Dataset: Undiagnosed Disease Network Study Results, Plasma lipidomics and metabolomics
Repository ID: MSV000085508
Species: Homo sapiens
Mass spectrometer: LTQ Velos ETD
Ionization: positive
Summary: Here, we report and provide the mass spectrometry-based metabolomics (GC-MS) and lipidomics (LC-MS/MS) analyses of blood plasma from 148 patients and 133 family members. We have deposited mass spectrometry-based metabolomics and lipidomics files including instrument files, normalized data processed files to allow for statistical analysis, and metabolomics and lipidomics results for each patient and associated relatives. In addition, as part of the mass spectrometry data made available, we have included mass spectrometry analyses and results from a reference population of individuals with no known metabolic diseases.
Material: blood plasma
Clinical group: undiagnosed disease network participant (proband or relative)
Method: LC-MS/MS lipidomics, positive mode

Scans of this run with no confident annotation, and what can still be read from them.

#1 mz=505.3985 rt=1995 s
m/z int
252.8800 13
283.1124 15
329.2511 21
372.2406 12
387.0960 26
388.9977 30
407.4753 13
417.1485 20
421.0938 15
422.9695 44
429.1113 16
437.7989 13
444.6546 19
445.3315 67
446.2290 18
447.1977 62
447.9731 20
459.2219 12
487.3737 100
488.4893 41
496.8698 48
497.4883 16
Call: Best ion formula, uncertain: C30H53N2O4+. A better scan would help confirm this.

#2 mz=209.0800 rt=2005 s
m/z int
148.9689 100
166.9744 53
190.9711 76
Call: Best ion formula, uncertain: C11H13O4+. A better scan would help confirm this. Some main peaks are unassigned, so the spectrum may be mixed.

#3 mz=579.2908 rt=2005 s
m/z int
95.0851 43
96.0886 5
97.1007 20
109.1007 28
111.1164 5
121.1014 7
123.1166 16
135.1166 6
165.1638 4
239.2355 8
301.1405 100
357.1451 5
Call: Best ion formula, uncertain: C32H44NaO8+.
Peak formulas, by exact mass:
  95.0851 C7H11+
  97.1007 C7H13+
  109.1007 C8H13+
  111.1164 C8H15+
  121.1014 C9H13+
  123.1166 C9H15+
  135.1166 C10H15+
  165.1638 C12H21+
  239.2355 C16H31O+
  301.1405 C16H22NaO4+
  357.1451 C22H22NaO3+

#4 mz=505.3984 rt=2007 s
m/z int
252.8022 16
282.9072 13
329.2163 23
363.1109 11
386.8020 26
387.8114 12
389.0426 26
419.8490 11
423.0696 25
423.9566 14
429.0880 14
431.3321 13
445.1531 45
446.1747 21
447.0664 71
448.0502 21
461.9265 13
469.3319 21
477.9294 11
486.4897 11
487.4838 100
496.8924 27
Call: Best ion formula, uncertain: C30H53N2O4+. A better scan would help confirm this.

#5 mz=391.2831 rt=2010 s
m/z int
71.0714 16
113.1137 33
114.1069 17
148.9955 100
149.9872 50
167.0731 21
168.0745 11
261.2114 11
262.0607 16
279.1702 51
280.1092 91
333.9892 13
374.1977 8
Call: Ion formula C24H39O4+; adduct and structure open. A better scan would help confirm this. Some main peaks are unassigned, so the spectrum may be mixed.

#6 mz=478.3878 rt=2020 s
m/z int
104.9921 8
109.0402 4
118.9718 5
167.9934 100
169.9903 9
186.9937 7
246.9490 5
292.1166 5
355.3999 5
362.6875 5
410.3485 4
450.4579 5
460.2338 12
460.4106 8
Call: Best ion formula, uncertain: C29H52NO4+. A better scan would help confirm this.

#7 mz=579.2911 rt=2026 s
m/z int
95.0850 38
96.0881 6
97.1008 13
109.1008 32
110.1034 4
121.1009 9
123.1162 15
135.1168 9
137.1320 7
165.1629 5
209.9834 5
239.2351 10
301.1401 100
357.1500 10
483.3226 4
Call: Best ion formula, uncertain: C32H44NaO8+.
Peak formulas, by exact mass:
  95.0850 C7H11+
  97.1008 C7H13+
  109.1008 C8H13+
  121.1009 C9H13+
  123.1162 C9H15+
  135.1168 C10H15+
  137.1320 C10H17+
  165.1629 C12H21+
  301.1401 C16H22NaO4+
  357.1500 C15H26NaO8+

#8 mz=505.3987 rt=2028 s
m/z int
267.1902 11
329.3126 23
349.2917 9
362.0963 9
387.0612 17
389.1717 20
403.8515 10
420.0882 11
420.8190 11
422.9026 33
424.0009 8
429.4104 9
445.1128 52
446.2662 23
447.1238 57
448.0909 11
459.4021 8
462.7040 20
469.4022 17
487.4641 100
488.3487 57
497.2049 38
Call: Best ion formula, uncertain: C30H53N2O4+. A better scan would help confirm this. Some main peaks are unassigned, so the spectrum may be mixed.

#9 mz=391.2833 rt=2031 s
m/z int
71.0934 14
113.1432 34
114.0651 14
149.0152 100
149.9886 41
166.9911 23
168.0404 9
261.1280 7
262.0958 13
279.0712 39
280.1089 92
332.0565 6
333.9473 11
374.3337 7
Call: Best ion formula, uncertain: C24H39O4+. A better scan would help confirm this. Some main peaks are unassigned, so the spectrum may be mixed.

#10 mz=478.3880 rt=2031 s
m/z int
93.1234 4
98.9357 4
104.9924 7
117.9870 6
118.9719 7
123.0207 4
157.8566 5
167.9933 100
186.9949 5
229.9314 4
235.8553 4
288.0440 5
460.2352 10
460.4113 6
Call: Best ion formula, uncertain: C29H52NO4+. A better scan would help confirm this.

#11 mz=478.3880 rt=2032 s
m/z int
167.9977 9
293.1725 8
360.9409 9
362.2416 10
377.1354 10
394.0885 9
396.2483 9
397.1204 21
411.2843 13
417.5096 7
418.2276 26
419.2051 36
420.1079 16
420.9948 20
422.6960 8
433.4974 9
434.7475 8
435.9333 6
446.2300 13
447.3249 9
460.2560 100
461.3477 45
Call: Best ion formula, uncertain: C29H52NO4+. Some main peaks are unassigned, so the spectrum may be mixed.

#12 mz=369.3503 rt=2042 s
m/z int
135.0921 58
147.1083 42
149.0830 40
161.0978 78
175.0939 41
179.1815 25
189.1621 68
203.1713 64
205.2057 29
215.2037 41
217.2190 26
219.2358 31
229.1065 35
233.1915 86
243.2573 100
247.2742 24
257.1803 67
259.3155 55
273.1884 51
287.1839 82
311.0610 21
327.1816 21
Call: Best ion formula, uncertain: C27H45+. A better scan would help confirm this. Some main peaks are unassigned, so the spectrum may be mixed.
